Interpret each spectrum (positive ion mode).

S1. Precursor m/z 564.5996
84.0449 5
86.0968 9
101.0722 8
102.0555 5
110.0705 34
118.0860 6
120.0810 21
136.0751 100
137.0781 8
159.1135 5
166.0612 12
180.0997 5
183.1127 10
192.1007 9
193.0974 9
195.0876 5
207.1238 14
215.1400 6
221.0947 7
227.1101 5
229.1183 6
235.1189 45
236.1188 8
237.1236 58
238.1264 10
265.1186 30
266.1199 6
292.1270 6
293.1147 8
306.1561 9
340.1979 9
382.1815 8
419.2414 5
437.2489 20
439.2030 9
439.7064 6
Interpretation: Low-mass fragments fit 136.0751 C8H10NO+, 120.0810 C8H10N+, 118.0860 C5H12NO2+, 110.0705 C5H8N3+. Often a marker: 136.0751 (tyrosine immonium), 120.0810 (phenylalanine immonium), 110.0705 (histidine immonium); isomers are possible. Retention 3.5 min.

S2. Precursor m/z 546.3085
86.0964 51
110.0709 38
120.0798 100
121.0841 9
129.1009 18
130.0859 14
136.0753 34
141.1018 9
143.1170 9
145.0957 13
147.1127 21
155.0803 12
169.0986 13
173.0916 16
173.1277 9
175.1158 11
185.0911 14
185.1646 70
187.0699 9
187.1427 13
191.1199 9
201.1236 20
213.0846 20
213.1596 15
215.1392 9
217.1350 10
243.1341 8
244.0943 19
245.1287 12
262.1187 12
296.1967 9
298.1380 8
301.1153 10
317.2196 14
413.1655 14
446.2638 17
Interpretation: Tentative composition C30H44NO8+. This spectrum alone may not be enough to confirm it. Retention 3.3 min.

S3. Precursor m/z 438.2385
84.0809 5 C5H10N+
86.0979 11
110.0705 16 C5H8N3+
116.0696 6 C5H10NO2+
119.0491 13 C8H7O+
120.0801 27 C8H10N+
127.0865 11 C6H11N2O+
132.0829 6
141.1013 5 C7H13N2O+
147.0429 100 C9H7O2+
147.1072 5
148.0469 18
169.0973 6 C8H13N2O2+
173.1275 5 C8H17N2O2+
179.0342 12 C9H7O4+
183.1511 5
186.1217 10
193.0488 16 C10H9O4+
203.1163 5 C12H15N2O+
204.1013 76 C12H14NO2+
205.1077 11
215.1343 5
218.1205 5
221.1276 7 C12H17N2O2+
229.1556 8
243.1348 7
275.1753 14 C16H23N2O2+
276.1758 7
285.1329 5
292.2032 43 C18H28O3+•
293.2067 6
294.1830 5
299.0893 14 C15H13N3O4+•
326.2101 8 C21H28NO2+
421.2162 5
438.2415 11 C25H32N3O4+ precursor
Interpretation: [M+H]+ of C25H31N3O4; best candidate, uncertain: Dicoumaroyl Spermidine, O=C(C=Cc1ccc(O)cc1)NCCCCNCCCNC(=O)C=Cc1ccc(O)cc1. Confidence 0.56. Retention 3.3 min.
Structure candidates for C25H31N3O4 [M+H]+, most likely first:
Dicoumaroyl Spermidine, O=C(C=Cc1ccc(O)cc1)NCCCCNCCCNC(=O)C=Cc1ccc(O)cc1 0.56
O=C1CC(c2ccc(O)cc2)NCCCN(C(=O)C=Cc2ccc(O)cc2)CCCCN1 0.14
none of these 0.30

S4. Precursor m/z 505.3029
70.0663 8
86.0967 13 C5H12N+
110.0706 3
120.0802 4 C8H10N+
132.1019 4
136.0753 38 C8H10NO+
137.0783 4
183.1509 5
226.1178 4 C10H16N3O3+
229.1541 100 C11H21N2O3+
230.1575 15
231.1633 3
249.1591 14 C14H21N2O2+
277.1530 4
297.1572 3
Interpretation: Tentatively CCC(C)C(NC(=O)C1CCCN1C(=O)C(NC(=O)C(N)Cc1ccc(O)cc1)C(C)CC)C(=O)O or a related isomer (C26H40N4O6, [M+H]+). Confidence 0.53. Retention 3.4 min.
Structure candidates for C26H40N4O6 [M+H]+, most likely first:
CCC(C)C(NC(=O)C1CCCN1C(=O)C(NC(=O)C(N)Cc1ccc(O)cc1)C(C)CC)C(=O)O 0.38
CCC(C)C(NC(=O)C1CCCN1C(=O)C(CC(C)C)NC(=O)C(N)Cc1ccc(O)cc1)C(=O)O (in silico) 0.03
CCC(C)C(NC(=O)C(N)Cc1ccc(O)cc1)C(=O)N1CCCC1C(=O)NC(CC(C)C)C(=O)O (in silico) 0.03
none of these 0.56

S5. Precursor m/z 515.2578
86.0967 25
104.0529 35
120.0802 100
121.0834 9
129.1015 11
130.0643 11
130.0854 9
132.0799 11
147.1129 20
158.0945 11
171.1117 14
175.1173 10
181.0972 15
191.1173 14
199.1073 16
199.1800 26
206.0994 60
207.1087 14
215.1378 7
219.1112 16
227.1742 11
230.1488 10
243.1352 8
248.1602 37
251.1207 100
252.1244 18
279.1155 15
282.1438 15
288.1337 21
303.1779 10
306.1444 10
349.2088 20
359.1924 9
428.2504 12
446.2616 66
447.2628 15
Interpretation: Low-mass fragments fit 147.1129 C6H15N2O2+, 132.0799 C9H10N+, 130.0643 C9H8N+, 129.1015 C6H13N2O+, 120.0802 C8H10N+, 86.0967 C5H12N+. Often a marker: 120.0802 (phenylalanine immonium), 86.0967 (leucine or isoleucine immonium); isomers are possible. Retention 3.3 min.

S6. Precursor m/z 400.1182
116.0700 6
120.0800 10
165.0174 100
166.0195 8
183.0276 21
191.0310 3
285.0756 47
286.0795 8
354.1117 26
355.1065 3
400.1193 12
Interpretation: Mass differences fit CH2O2 to 354.1117. Low-mass fragments fit 120.0800 C8H10N+, 116.0700 C5H10NO2+. Retention 3.4 min.

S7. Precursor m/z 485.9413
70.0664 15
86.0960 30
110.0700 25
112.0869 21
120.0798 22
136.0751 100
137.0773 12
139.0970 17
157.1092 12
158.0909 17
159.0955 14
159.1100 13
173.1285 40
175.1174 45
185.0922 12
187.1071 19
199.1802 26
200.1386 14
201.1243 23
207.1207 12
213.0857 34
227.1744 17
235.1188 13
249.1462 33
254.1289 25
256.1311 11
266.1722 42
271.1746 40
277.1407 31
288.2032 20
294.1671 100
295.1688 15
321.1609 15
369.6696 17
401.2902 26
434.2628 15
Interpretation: Low-mass fragments fit 139.0970 C6H11N4+, 136.0751 C8H10NO+, 120.0798 C8H10N+, 112.0869 C5H10N3+, 86.0960 C5H12N+. Often a marker: 136.0751 (tyrosine immonium), 120.0798 (phenylalanine immonium), 86.0960 (leucine or isoleucine immonium); isomers are possible. Retention 3.5 min.

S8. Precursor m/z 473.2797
70.0659 10 C4H8N+
72.0821 4
86.0967 13 C5H12N+
103.0527 4
110.0706 5 C5H8N3+
120.0803 100 C8H10N+
121.0838 11
129.1010 5 C6H13N2O+
130.0499 12 C5H8NO3+
136.0751 7 C8H10NO+
143.1177 44 C7H15N2O+
144.1185 4
147.1131 6 C6H15N2O2+
157.0975 16 C7H13N2O2+
158.0922 9 C6H12N3O2+
167.0805 7 C8H11N2O2+
171.1123 11 C8H15N2O2+
172.1082 4 C7H14N3O2+
173.1286 7 C8H17N2O2+
175.1187 16 C6H15N4O2+
185.0907 23 C8H13N2O3+
185.1644 4 C10H21N2O+
187.1431 4 C9H19N2O2+
201.1239 16
215.1133 11 C8H15N4O3+
217.1326 4 C13H17N2O+
232.1383 9
245.1274 5 C14H17N2O2+
280.1648 9 C14H22N3O3+
298.1762 8 C14H24N3O4+
314.1831 10
314.6923 19
315.1910 4 C15H27N2O5+
331.2084 10
332.1605 4
444.2937 12
Interpretation: Ion C22H41N4O5S+, likely [M+H]+ of C22H40N4O5S; structure open. This scan alone may not settle the call. Confidence 0.81. Retention 3.5 min.

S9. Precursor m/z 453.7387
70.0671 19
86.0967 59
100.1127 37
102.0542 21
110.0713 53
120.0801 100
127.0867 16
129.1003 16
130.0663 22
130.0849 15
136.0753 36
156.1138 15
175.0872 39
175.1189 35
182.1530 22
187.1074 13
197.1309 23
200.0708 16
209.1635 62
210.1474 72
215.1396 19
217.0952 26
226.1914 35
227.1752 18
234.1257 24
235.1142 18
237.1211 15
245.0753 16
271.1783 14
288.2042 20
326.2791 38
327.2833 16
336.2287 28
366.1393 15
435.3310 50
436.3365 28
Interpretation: Low-mass fragments fit 136.0753 C8H10NO+, 127.0867 C6H11N2O+, 120.0801 C8H10N+, 102.0542 C4H8NO2+, 86.0967 C5H12N+. Often a marker: 136.0753 (tyrosine immonium), 120.0801 (phenylalanine immonium), 86.0967 (leucine or isoleucine immonium); isomers are possible. Retention 3.4 min.

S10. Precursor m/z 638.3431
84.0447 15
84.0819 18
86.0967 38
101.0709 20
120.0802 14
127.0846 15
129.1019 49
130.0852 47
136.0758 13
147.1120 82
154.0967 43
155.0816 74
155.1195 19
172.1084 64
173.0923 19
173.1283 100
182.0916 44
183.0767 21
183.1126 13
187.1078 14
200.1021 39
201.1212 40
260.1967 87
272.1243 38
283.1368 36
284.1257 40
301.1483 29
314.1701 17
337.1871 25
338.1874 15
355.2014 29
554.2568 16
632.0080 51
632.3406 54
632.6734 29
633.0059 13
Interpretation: Low-mass fragments fit 173.1283 C8H17N2O2+, 155.0816 C7H11N2O2+, 154.0967 C7H12N3O+, 147.1120 C6H15N2O2+, 136.0758 C8H10NO+, 129.1019 C6H13N2O+, 120.0802 C8H10N+, 101.0709 C4H9N2O+, 86.0967 C5H12N+, 84.0447 C4H6NO+. Often a marker: 86.0967 (leucine or isoleucine immonium), 84.0447 (glutamate or glutamine fragment); isomers are possible. Retention 3.4 min.

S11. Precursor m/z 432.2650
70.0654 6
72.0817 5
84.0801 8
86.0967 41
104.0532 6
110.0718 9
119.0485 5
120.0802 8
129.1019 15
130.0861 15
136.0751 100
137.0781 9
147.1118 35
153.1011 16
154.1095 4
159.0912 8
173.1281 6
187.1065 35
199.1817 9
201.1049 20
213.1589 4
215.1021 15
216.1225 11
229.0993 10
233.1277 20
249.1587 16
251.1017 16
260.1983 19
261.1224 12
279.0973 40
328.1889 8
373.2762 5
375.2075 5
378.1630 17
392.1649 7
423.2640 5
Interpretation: Low-mass fragments fit 173.1281 C8H17N2O2+, 159.0912 C10H11N2+, 147.1118 C6H15N2O2+, 136.0751 C8H10NO+, 130.0861 C6H12NO2+, 129.1019 C6H13N2O+, 120.0802 C8H10N+, 86.0967 C5H12N+, 84.0801 C5H10N+, 70.0654 C4H8N+. Often a marker: 136.0751 (tyrosine immonium), 86.0967 (leucine or isoleucine immonium); isomers are possible. Retention 3.4 min.

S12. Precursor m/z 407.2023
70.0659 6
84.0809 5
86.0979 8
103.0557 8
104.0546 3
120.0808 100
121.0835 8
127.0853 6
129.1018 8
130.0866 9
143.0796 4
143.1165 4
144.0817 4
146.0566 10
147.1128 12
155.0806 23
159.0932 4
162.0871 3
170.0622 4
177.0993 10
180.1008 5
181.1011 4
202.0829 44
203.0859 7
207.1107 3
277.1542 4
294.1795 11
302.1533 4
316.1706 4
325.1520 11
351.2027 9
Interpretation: Low-mass fragments fit 147.1128 C6H15N2O2+, 129.1018 C6H13N2O+, 120.0808 C8H10N+, 84.0809 C5H10N+. Often a marker: 120.0808 (phenylalanine immonium); isomers are possible. Tentative formulas, best first: C17H31N2O9+ (score 0.27, explains 63%). Retention 3.5 min.

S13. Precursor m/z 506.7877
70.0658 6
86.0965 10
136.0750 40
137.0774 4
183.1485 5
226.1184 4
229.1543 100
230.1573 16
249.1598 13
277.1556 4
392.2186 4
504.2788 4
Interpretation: Low-mass fragments fit 136.0750 C8H10NO+, 86.0965 C5H12N+. Often a marker: 136.0750 (tyrosine immonium); isomers are possible. Retention 3.4 min.

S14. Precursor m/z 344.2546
86.0968 100 C5H12N+
87.1003 7
110.0691 6
120.0790 6
129.1030 5
130.0639 6 C9H8N+
130.0844 4
173.1291 5
183.1469 4
185.1610 7
199.1806 42 C11H23N2O+
204.1771 8
227.1755 6 C12H23N2O2+
231.1700 15 C11H23N2O3+
232.1727 4
247.0806 6
267.1117 6
275.0750 4
Interpretation: Ion C17H34N3O4+, likely [M+H]+ of C17H33N3O4; structure open. This scan alone may not settle the call. Confidence 0.71. Retention 3.3 min.
Structure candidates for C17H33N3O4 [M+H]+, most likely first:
Leu-Val-Ile, CCC(C)C(NC(=O)C(NC(=O)C(N)CC(C)C)C(C)C)C(=O)O 0.15
Ile-Val-Leu, CCC(C)C(N)C(=O)NC(C(=O)NC(CC(C)C)C(=O)O)C(C)C 0.05
Leu-Val-Leu, CC(C)CC(N)C(=O)NC(C(=O)NC(CC(C)C)C(=O)O)C(C)C 0.04
Val-Ile-Ile, CCC(C)C(NC(=O)C(NC(=O)C(N)C(C)C)C(C)CC)C(=O)O 0.04
none of these 0.72

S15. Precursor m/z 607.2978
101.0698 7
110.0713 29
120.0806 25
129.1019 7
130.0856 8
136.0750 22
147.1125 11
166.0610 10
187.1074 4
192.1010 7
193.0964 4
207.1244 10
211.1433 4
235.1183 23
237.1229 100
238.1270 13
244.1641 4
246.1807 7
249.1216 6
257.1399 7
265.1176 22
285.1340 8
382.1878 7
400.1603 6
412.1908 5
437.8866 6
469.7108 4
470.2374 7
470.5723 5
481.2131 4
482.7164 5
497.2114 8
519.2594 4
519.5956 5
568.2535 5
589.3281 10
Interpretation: Low-mass fragments fit 147.1125 C6H15N2O2+, 136.0750 C8H10NO+, 130.0856 C6H12NO2+, 129.1019 C6H13N2O+, 120.0806 C8H10N+. Often a marker: 136.0750 (tyrosine immonium), 120.0806 (phenylalanine immonium); isomers are possible. Retention 3.3 min.

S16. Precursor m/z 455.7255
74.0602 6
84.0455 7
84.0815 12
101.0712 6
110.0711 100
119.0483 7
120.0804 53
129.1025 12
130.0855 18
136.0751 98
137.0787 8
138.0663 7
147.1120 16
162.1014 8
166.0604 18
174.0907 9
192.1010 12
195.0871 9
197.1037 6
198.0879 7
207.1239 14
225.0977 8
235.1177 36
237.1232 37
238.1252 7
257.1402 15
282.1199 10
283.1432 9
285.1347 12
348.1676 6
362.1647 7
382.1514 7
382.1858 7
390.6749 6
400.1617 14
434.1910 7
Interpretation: Low-mass fragments fit 162.1014 C9H12N3+, 147.1120 C6H15N2O2+, 136.0751 C8H10NO+, 129.1025 C6H13N2O+, 120.0804 C8H10N+, 110.0711 C5H8N3+, 101.0712 C4H9N2O+, 74.0602 C3H8NO+. Often a marker: 136.0751 (tyrosine immonium), 120.0804 (phenylalanine immonium), 110.0711 (histidine immonium); isomers are possible. Retention 3.3 min.

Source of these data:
Organism: Mus musculus
MS platform: impact
Sample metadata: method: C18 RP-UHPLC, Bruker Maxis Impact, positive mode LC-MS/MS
Tags: GNPS, Metabolomics, mus musculus
